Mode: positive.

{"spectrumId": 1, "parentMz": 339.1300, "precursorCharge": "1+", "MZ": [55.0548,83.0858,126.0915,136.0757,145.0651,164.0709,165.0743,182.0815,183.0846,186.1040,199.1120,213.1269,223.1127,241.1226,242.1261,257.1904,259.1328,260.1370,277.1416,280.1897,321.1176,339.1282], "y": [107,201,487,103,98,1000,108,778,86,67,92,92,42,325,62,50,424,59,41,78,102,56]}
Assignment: Tentative formulas, best first: C14H19N4O6+, score 0.68. If right, neutral C14H18N4O6, [M+H]+. If C14H19N4O6+: assigned ions: 182.0815 C9H12NO3+, 164.0709 C9H10NO2+, 145.0651 C10H9O+, 136.0757 C8H10NO+, 126.0915 C7H12NO+, 83.0858 C6H11+, 55.0548 C4H7+. RT 2.9 min.

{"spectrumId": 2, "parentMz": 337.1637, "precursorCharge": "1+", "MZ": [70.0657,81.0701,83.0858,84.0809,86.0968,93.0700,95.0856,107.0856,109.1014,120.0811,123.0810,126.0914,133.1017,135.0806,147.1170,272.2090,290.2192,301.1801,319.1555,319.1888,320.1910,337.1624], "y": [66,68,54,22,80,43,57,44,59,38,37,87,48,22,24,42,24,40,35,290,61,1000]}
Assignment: By mass alone: 147.1170 C11H15+, 135.0806 C9H11O+, 133.1017 C10H13+, 123.0810 C8H11O+, 120.0811 C8H10N+, 109.1014 C8H13+, 107.0856 C8H11+, 95.0856 C7H11+, 93.0700 C7H9+, 86.0968 C5H12N+, 84.0809 C5H10N+, 83.0858 C6H11+, 81.0701 C6H9+, 70.0657 C4H8N+. Possible markers: 86.0968 (leucine or isoleucine immonium), 70.0657 (proline immonium). RT 2.9 min.

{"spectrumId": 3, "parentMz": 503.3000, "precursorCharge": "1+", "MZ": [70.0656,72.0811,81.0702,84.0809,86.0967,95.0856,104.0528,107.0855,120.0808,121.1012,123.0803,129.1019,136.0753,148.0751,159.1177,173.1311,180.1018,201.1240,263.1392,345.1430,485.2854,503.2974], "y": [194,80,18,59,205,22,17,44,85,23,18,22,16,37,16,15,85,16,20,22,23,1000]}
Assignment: By mass alone: 159.1177 C12H15+, 121.1012 C9H13+, 120.0808 C8H10N+, 107.0855 C8H11+, 95.0856 C7H11+, 86.0967 C5H12N+, 84.0809 C5H10N+, 81.0702 C6H9+, 72.0811 C4H10N+, 70.0656 C4H8N+. Possible markers: 120.0808 (phenylalanine immonium), 86.0967 (leucine or isoleucine immonium), 84.0809 (lysine or pipecolate immonium). RT 2.9 min.

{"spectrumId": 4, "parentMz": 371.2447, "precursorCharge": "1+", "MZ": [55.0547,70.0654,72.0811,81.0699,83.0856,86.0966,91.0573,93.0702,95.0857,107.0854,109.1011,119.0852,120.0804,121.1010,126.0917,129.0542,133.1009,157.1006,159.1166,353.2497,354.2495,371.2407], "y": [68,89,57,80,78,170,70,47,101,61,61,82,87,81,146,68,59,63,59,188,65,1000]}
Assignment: By mass alone: 159.1166 C12H15+, 157.1006 C12H13+, 133.1009 C10H13+, 126.0917 C7H12NO+, 121.1010 C9H13+, 120.0804 C8H10N+, 119.0852 C9H11+, 109.1011 C8H13+, 107.0854 C8H11+, 95.0857 C7H11+, 93.0702 C7H9+, 86.0966 C5H12N+, 83.0856 C6H11+, 81.0699 C6H9+, 72.0811 C4H10N+, 70.0654 C4H8N+, 55.0547 C4H7+. Possible markers: 120.0804 (phenylalanine immonium), 86.0966 (leucine or isoleucine immonium), 70.0654 (proline immonium). RT 3.0 min.

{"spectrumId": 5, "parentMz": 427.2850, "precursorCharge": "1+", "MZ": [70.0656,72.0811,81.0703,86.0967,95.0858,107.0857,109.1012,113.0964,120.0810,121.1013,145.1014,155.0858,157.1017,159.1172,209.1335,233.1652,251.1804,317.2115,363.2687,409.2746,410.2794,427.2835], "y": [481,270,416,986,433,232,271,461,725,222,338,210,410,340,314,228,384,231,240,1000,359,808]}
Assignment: Precursor loses H2O to 409.2746, CH2O2 + H2O to 363.2687. By mass alone: 159.1172 C12H15+, 157.1017 C12H13+, 155.0858 C12H11+, 145.1014 C11H13+, 121.1013 C9H13+, 120.0810 C8H10N+, 113.0964 C7H13O+, 109.1012 C8H13+, 107.0857 C8H11+, 95.0858 C7H11+, 86.0967 C5H12N+, 81.0703 C6H9+, 72.0811 C4H10N+, 70.0656 C4H8N+. Possible markers: 120.0810 (phenylalanine immonium), 86.0967 (leucine or isoleucine immonium), 70.0656 (proline immonium). RT 2.9 min.

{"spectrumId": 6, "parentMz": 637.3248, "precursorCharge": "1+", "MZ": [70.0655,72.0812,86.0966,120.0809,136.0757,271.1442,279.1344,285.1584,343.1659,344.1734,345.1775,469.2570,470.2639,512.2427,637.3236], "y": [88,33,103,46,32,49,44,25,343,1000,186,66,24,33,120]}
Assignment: By mass alone: 86.0966 C5H12N+, 70.0655 C4H8N+. RT 3.0 min.

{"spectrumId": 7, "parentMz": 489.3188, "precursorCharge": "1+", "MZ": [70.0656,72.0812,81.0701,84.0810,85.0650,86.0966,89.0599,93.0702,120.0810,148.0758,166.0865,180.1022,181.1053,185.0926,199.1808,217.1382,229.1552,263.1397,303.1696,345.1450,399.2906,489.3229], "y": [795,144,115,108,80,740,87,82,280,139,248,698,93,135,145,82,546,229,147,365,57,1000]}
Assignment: By mass alone: 120.0810 C8H10N+, 93.0702 C7H9+, 89.0599 C4H9O2+, 86.0966 C5H12N+, 85.0650 C5H9O+, 84.0810 C5H10N+, 81.0701 C6H9+, 72.0812 C4H10N+, 70.0656 C4H8N+. Possible markers: 120.0810 (phenylalanine immonium), 86.0966 (leucine or isoleucine immonium), 70.0656 (proline immonium). RT 3.0 min.

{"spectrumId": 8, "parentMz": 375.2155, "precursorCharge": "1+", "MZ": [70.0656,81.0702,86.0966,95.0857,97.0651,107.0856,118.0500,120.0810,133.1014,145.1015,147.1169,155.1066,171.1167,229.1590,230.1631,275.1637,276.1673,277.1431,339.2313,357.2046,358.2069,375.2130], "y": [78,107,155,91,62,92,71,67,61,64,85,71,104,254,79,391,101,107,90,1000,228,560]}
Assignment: Tentative formulas, best first: C21H28N4NaO+, score 0.09. Precursor loses H2O to 357.2046, C6H10O4 to 229.1590. By mass alone: 171.1167 C13H15+, 147.1169 C11H15+, 145.1015 C11H13+, 133.1014 C10H13+, 120.0810 C8H10N+, 118.0500 C4H8NO3+, 107.0856 C8H11+, 97.0651 C6H9O+, 95.0857 C7H11+, 86.0966 C5H12N+, 81.0702 C6H9+, 70.0656 C4H8N+. Possible markers: 86.0966 (leucine or isoleucine immonium). RT 3.0 min.

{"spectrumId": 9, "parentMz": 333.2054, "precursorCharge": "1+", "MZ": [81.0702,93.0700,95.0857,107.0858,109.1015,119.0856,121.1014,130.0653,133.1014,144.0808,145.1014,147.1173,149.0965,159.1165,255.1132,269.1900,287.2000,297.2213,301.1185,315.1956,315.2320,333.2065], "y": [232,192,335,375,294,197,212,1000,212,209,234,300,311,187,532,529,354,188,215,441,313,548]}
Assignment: Precursor loses H2O to 315.1956, CH2O2 to 287.2000, CH2O2 + H2O to 269.1900. By mass alone: 159.1165 C12H15+, 149.0965 C10H13O+, 147.1173 C11H15+, 145.1014 C11H13+, 144.0808 C10H10N+, 133.1014 C10H13+, 130.0653 C9H8N+, 121.1014 C9H13+, 119.0856 C9H11+, 109.1015 C8H13+, 107.0858 C8H11+, 95.0857 C7H11+, 93.0700 C7H9+, 81.0702 C6H9+. Possible markers: 130.0653 (indole methylene). RT 2.9 min.

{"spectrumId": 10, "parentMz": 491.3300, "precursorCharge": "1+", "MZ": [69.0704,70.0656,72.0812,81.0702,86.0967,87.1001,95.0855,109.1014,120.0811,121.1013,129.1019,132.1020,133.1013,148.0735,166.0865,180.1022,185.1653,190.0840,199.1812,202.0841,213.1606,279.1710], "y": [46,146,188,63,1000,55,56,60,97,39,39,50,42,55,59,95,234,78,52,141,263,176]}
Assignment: By mass alone: 120.0811 C8H10N+, 109.1014 C8H13+, 95.0855 C7H11+, 86.0967 C5H12N+, 81.0702 C6H9+, 72.0812 C4H10N+, 70.0656 C4H8N+. Possible markers: 86.0967 (leucine or isoleucine immonium). RT 3.0 min.

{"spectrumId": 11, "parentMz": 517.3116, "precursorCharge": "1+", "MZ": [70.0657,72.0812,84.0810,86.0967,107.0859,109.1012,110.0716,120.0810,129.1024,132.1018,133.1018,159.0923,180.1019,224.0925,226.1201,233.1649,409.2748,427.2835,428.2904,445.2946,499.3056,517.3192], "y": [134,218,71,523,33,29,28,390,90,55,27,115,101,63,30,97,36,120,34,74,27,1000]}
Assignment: By mass alone: 159.0923 C10H11N2+, 133.1018 C10H13+, 129.1024 C6H13N2O+, 120.0810 C8H10N+, 109.1012 C8H13+, 107.0859 C8H11+, 86.0967 C5H12N+, 84.0810 C5H10N+, 72.0812 C4H10N+, 70.0657 C4H8N+. Possible markers: 159.0923 (tryptophan immonium), 120.0810 (phenylalanine immonium), 86.0967 (leucine or isoleucine immonium). RT 3.0 min.

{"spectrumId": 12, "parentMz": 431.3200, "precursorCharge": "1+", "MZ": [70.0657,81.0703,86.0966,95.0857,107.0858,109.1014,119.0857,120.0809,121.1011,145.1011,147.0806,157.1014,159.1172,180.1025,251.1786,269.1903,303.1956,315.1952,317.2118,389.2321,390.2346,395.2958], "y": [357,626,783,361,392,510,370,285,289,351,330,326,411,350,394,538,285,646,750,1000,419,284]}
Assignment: By mass alone: 159.1172 C12H15+, 157.1014 C12H13+, 145.1011 C11H13+, 121.1011 C9H13+, 120.0809 C8H10N+, 119.0857 C9H11+, 109.1014 C8H13+, 107.0858 C8H11+, 95.0857 C7H11+, 86.0966 C5H12N+, 81.0703 C6H9+, 70.0657 C4H8N+. Possible markers: 120.0809 (phenylalanine immonium), 86.0966 (leucine or isoleucine immonium), 70.0657 (proline immonium). RT 3.0 min.

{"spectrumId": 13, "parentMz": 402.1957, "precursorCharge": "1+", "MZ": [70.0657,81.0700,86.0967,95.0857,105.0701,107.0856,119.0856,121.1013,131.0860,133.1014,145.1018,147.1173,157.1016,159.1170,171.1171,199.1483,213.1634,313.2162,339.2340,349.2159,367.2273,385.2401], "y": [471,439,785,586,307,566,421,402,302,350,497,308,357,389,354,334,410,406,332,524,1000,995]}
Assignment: By mass alone: 171.1171 C13H15+, 159.1170 C12H15+, 157.1016 C12H13+, 147.1173 C11H15+, 145.1018 C11H13+, 133.1014 C10H13+, 131.0860 C10H11+, 121.1013 C9H13+, 119.0856 C9H11+, 107.0856 C8H11+, 105.0701 C8H9+, 95.0857 C7H11+, 86.0967 C5H12N+, 81.0700 C6H9+, 70.0657 C4H8N+. Possible markers: 86.0967 (leucine or isoleucine immonium), 70.0657 (proline immonium). RT 2.9 min.

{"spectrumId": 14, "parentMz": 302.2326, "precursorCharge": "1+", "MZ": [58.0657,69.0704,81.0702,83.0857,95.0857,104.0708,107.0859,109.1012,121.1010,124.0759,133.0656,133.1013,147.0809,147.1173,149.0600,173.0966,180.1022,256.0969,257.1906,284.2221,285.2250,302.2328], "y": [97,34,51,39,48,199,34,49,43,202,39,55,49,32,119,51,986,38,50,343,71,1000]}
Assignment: Ion formula probably C16H32NO4+. A better scan would help confirm this. RT 3.0 min.

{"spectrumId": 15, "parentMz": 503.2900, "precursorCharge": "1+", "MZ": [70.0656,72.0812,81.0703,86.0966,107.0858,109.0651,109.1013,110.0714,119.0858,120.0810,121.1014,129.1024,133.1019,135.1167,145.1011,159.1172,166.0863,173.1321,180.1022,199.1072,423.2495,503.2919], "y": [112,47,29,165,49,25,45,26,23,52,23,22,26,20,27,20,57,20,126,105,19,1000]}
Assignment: Tentative formulas, best first: C31H39N2O4+, score 0.34. By mass alone: 173.1321 C13H17+, 159.1172 C12H15+, 145.1011 C11H13+, 135.1167 C10H15+, 133.1019 C10H13+, 121.1014 C9H13+, 120.0810 C8H10N+, 119.0858 C9H11+, 109.1013 C8H13+, 109.0651 C7H9O+, 107.0858 C8H11+, 86.0966 C5H12N+, 81.0703 C6H9+, 72.0812 C4H10N+, 70.0656 C4H8N+. Possible markers: 120.0810 (phenylalanine immonium), 86.0966 (leucine or isoleucine immonium), 70.0656 (proline immonium). RT 3.0 min.

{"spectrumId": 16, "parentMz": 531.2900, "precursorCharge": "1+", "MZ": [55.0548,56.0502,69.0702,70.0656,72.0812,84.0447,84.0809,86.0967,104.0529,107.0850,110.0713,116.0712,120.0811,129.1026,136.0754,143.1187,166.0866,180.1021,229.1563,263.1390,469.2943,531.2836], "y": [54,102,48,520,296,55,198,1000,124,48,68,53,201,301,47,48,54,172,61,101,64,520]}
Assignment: Tentative formulas, best first: C29H43N2O5S+, score 0.11. By mass alone: 129.1026 C6H13N2O+, 120.0811 C8H10N+, 116.0712 C5H10NO2+, 110.0713 C5H8N3+, 86.0967 C5H12N+, 84.0809 C5H10N+, 84.0447 C4H6NO+, 72.0812 C4H10N+, 70.0656 C4H8N+, 56.0502 C3H6N+, 55.0548 C4H7+. Possible markers: 120.0811 (phenylalanine immonium), 86.0967 (leucine or isoleucine immonium), 84.0809 (lysine or pipecolate immonium). RT 2.9 min.

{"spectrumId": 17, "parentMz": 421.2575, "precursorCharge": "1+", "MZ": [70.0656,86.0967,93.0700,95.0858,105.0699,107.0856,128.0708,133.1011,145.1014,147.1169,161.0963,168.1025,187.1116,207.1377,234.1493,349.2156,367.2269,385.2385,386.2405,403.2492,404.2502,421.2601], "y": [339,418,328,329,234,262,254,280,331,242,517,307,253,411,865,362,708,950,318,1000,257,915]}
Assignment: Precursor loses 3 H2O to 367.2269. By mass alone: 147.1169 C11H15+, 145.1014 C11H13+, 133.1011 C10H13+, 128.0708 C6H10NO2+, 107.0856 C8H11+, 105.0699 C8H9+, 95.0858 C7H11+, 93.0700 C7H9+, 86.0967 C5H12N+, 70.0656 C4H8N+. Possible markers: 86.0967 (leucine or isoleucine immonium), 70.0656 (proline immonium). RT 3.0 min.

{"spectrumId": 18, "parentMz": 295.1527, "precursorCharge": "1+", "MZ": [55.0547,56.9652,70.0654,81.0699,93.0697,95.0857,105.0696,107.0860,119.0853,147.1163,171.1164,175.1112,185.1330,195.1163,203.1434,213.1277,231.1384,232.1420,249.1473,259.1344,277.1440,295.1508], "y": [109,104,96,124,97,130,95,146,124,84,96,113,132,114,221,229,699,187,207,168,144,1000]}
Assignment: Precursor loses CH2O2 to 249.1473. By mass alone: 171.1164 C13H15+, 147.1163 C11H15+, 119.0853 C9H11+, 107.0860 C8H11+, 105.0696 C8H9+, 95.0857 C7H11+, 93.0697 C7H9+, 81.0699 C6H9+, 70.0654 C4H8N+, 55.0547 C4H7+. RT 3.0 min.

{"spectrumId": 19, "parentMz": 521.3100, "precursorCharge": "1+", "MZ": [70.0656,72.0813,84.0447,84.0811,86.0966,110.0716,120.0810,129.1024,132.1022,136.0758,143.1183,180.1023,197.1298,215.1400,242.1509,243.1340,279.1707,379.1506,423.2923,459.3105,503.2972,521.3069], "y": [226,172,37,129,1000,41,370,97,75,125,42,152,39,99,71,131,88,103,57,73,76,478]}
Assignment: By mass alone: 132.1022 C6H14NO2+, 120.0810 C8H10N+, 86.0966 C5H12N+, 84.0811 C5H10N+, 72.0813 C4H10N+, 70.0656 C4H8N+. Possible markers: 120.0810 (phenylalanine immonium), 86.0966 (leucine or isoleucine immonium), 70.0656 (proline immonium). RT 2.9 min.

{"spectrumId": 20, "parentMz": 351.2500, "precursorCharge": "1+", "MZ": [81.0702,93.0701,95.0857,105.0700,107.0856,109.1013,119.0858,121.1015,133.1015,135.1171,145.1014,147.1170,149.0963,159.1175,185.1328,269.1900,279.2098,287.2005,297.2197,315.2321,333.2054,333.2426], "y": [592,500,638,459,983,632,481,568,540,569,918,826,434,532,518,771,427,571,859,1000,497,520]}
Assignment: Precursor loses 3 H2O to 297.2197. By mass alone: 149.0963 C10H13O+, 147.1170 C11H15+, 145.1014 C11H13+, 135.1171 C10H15+, 133.1015 C10H13+, 121.1015 C9H13+, 119.0858 C9H11+, 109.1013 C8H13+, 107.0856 C8H11+, 105.0700 C8H9+, 95.0857 C7H11+, 93.0701 C7H9+, 81.0702 C6H9+. RT 2.9 min.

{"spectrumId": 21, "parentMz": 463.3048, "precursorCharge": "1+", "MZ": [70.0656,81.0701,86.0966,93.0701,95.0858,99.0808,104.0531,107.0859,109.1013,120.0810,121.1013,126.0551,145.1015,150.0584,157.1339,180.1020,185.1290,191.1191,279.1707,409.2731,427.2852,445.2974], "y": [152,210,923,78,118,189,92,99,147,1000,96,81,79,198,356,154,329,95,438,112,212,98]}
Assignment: Precursor loses 2 H2O to 427.2852, 3 H2O to 409.2731. By mass alone: 157.1339 C8H17N2O+, 145.1015 C11H13+, 121.1013 C9H13+, 120.0810 C8H10N+, 109.1013 C8H13+, 107.0859 C8H11+, 99.0808 C6H11O+, 95.0858 C7H11+, 93.0701 C7H9+, 86.0966 C5H12N+, 81.0701 C6H9+, 70.0656 C4H8N+. Possible markers: 120.0810 (phenylalanine immonium), 86.0966 (leucine or isoleucine immonium), 70.0656 (proline immonium). RT 3.0 min.

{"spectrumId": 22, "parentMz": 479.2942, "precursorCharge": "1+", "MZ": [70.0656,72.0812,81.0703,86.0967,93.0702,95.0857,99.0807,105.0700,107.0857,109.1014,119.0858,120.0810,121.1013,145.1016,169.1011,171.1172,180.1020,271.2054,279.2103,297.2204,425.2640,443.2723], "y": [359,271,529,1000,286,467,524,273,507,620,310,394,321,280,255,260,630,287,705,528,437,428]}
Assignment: Tentative formulas, best first: C26H43N2O4S+, score 0.53. If C26H43N2O4S+: fragments: 443.2723 C26H39N2O2S+, 425.2640 C26H37N2OS+, 297.2204 C21H29O+, 271.2054 C19H27O+, 180.1020 C10H14NO2+, 171.1172 C13H15+, 169.1011 C13H13+, 145.1016 C11H13+, 121.1013 C9H13+, 120.0810 C8H10N+, 119.0858 C9H11+, 109.1014 C8H13+, 107.0857 C8H11+, 105.0700 C8H9+, 99.0807 C6H11O+, 95.0857 C7H11+, 93.0702 C7H9+, 86.0967 C5H12N+, 81.0703 C6H9+, 72.0812 C4H10N+, 70.0656 C4H8N+. Precursor loses 2 H2O to 443.2723, 3 H2O to 425.2640. RT 3.0 min.

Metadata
Species: Rattus norvegicus
Acquired on: Q Exactive
Study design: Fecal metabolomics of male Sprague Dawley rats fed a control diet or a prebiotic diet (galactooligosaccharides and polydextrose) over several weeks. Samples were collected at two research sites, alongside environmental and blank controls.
Material: feces
Dataset: ONR RatStudy
Keywords: Sleep Deprivation
Accession: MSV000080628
